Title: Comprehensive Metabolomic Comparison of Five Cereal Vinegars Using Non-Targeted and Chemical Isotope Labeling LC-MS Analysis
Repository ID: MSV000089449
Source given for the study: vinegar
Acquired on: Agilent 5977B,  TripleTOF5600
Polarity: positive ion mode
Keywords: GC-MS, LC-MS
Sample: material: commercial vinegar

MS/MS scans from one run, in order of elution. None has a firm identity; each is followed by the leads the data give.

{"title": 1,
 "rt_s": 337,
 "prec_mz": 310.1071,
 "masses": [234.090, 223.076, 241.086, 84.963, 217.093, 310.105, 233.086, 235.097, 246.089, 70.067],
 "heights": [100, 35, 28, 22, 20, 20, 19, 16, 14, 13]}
Tentative composition C18H16NO4+.
Fragment ions: 223.076: C15H11O2+ (loss of C3H5NO2) | 234.090: C16H12NO+ (loss of C2H4O3) | 241.086: C15H13O3+ (loss of C3H3NO) | 310.105: C18H16NO4+ precursor

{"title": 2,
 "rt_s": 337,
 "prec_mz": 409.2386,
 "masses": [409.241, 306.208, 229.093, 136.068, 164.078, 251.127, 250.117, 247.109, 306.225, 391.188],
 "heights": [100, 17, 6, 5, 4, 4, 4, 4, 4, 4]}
Likely formula C18H34N4O5 ([M+Na]+, ion C18H34N4NaO5+). Another ion of the same compound would help confirm this.
Fragment ions: 164.078: C6H11N3NaO+ | 229.093: C8H13N4O4+ | 250.117: C10H17N3NaO3+ | 409.241: C18H34N4NaO5+ precursor

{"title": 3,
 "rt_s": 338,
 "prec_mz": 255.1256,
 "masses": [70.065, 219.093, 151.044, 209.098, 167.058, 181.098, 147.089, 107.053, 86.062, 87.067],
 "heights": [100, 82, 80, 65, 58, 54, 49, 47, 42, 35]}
Small ions: 70.065 C4H8N+.
